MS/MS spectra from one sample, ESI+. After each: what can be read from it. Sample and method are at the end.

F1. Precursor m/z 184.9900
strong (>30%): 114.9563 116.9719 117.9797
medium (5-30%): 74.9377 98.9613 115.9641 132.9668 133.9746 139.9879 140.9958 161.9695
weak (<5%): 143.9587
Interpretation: Likely inorganic or metal-containing ion. Estimated probability 0.80. RT = 6.0 min

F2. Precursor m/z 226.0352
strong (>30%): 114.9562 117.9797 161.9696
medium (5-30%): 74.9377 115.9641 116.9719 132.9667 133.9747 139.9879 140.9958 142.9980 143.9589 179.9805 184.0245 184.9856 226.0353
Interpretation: Likely inorganic or metal-containing ion. Estimated probability 0.80. RT = 6.2 min

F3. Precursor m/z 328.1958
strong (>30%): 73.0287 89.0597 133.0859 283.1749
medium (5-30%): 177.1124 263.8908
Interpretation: Fragment formulas: 89.0597 C4H9O2+, 73.0287 C3H5O2+. Likely O=COCCOCCOCCOCCOCCOCCO (C13H26O8, [M+NH4]+). Likely class: Carboxylic acids and derivatives. Estimated probability 0.75. RT = 6.1 min.
Possible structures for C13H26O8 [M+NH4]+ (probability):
O=COCCOCCOCCOCCOCCOCCO, p=75%
other, p=25%

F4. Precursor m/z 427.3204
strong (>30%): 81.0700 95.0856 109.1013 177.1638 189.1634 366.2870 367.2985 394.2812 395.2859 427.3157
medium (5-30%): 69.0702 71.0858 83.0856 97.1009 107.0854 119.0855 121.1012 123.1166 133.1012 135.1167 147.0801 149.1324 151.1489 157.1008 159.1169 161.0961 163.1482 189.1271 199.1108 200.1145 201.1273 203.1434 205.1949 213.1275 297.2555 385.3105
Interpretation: Neutral losses: C2H2O to 385.3105, C2H4O2 to 367.2985. Low-mass fragments fit 109.1013 C8H13+, 95.0856 C7H11+, 81.0700 C6H9+. RT = 5.7 min

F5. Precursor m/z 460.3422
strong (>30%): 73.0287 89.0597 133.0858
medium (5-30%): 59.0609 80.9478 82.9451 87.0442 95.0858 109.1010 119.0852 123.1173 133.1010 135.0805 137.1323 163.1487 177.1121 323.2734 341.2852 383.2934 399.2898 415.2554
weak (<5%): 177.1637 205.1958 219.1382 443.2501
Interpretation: Fragment formulas: 383.2934 C26H39O2+, 73.0287 C3H5O2+. Best ion formula, uncertain: C28H46NO4+. Estimated probability 0.58. RT = 5.9 min

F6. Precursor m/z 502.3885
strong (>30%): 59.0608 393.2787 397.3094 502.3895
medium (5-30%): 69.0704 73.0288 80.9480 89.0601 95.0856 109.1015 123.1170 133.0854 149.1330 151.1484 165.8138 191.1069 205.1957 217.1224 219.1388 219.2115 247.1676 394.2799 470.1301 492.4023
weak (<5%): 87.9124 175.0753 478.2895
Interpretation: Composition C31H52NO4+; not identified further. This scan alone may not settle the call. RT = 5.9 min

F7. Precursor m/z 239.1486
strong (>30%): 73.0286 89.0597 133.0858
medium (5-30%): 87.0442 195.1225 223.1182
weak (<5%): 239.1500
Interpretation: Main product ions: 133.0858 C6H13O3+, 89.0597 C4H9O2+, 73.0286 C3H5O2+. Likely pentaethylene glycol, OCCOCCOCCOCCOCCO (C10H22O6, [M+H]+). Likely class: Organooxygen compounds. Estimated probability 0.88. RT = 6.0 min.
Possible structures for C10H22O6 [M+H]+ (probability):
pentaethylene glycol, OCCOCCOCCOCCOCCO, p=88%
other, p=12%

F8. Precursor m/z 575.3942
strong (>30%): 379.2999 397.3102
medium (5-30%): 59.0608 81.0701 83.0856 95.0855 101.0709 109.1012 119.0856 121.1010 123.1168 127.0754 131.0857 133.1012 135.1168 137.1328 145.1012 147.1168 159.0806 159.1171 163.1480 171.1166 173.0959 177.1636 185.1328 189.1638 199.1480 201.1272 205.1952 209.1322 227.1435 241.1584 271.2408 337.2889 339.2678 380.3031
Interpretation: Likely formula C34H54O7 ([M+H]+, ion C34H55O7+). Estimated probability 0.85. RT = 5.7 min

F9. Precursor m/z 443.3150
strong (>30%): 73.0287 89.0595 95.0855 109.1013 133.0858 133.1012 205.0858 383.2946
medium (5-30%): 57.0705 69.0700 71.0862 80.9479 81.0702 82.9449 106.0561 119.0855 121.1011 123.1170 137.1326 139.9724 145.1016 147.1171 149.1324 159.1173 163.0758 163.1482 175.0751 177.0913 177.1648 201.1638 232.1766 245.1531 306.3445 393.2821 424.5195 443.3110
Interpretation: Fragment formulas: 383.2946 C26H39O2+, 205.0858 C12H13O3+, 73.0287 C3H5O2+. Likely formula C28H42O4 ([M+H]+, ion C28H43O4+). Estimated probability 0.88. RT = 5.9 min.
Possible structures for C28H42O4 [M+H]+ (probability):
COC(=O)CC1CC2C3(C)CCCC(C)(C)C3CCC2(C)C2CC=C(C=O)C(C=O)C12C, p=13%
CC(=O)OC1CC2C3(C)CCCC(C)(C)C3CCC2(C)C2CCC3=C(C(=O)OC3C)C12C (in silico), p=5%
other, p=82%

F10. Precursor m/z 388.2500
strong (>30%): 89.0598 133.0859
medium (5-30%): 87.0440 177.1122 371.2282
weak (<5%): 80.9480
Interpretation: Tentative formulas, best first: C20H38NO4S+ (score 0.18, explains 66%). Low-mass fragments fit 133.0859 C6H13O3+, 89.0598 C4H9O2+, 87.0440 C4H7O2+. RT = 6.0 min

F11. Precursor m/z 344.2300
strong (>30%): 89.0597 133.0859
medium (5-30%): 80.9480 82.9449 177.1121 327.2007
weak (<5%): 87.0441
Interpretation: Low-mass fragments fit 133.0859 C6H13O3+, 89.0597 C4H9O2+. RT = 5.8 min

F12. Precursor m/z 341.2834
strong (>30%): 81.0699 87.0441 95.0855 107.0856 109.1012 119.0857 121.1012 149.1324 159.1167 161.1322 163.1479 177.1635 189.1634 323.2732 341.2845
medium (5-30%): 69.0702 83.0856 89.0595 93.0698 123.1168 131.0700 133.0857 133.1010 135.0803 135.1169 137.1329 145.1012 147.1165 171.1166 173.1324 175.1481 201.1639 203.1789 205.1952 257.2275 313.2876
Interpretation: Main product ions: 177.1635 C13H21+, 163.1479 C12H19+, 109.1012 C8H13+, 95.0855 C7H11+. Composition C24H37O+; not identified further. Estimated probability 1.00. RT = 5.6 min

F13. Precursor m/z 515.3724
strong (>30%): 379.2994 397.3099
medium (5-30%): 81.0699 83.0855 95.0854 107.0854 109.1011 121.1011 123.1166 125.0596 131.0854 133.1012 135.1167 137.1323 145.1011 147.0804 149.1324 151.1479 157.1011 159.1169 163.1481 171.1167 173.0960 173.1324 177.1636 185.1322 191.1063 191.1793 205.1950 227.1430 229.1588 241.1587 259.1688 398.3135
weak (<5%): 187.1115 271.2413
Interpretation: Assigned ions: 397.3099 C27H41O2+, 379.2994 C27H39O+, 95.0854 C7H11+. Likely formula C32H50O5 ([M+H]+, ion C32H51O5+). Estimated probability 0.83. RT = 5.6 min

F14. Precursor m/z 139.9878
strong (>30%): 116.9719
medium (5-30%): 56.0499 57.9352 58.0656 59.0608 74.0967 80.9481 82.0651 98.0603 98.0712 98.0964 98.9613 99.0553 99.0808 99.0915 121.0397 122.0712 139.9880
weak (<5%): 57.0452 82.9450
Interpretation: Probably not a sample metabolite as such: nickel adduct ion, NiC4H6N2+. Estimated probability 0.60. RT = 5.9 min

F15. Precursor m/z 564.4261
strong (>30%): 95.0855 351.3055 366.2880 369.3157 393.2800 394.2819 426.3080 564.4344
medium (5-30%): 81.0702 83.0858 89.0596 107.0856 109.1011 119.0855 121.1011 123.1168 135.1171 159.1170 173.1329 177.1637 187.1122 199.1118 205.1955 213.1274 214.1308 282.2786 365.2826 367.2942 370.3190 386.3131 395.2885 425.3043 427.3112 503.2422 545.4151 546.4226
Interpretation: Low-mass fragments fit 109.1011 C8H13+, 95.0855 C7H11+, 81.0702 C6H9+. RT = 5.7 min

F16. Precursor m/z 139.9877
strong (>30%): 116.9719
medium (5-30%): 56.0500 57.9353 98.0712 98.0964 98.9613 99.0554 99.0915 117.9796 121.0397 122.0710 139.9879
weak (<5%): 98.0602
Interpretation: Probably not a sample metabolite as such: nickel adduct ion, NiC4H6N2+. Estimated probability 0.60. RT = 6.1 min

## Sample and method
Source given for the study: environmental samples
Mass spectrometer: Q Exactive
Study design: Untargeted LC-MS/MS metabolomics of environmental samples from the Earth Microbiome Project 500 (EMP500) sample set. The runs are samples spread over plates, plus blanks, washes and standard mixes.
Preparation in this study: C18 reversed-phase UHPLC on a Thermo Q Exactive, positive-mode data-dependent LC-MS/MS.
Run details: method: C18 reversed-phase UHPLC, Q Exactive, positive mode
Data set: EMP 500 Metabolomics
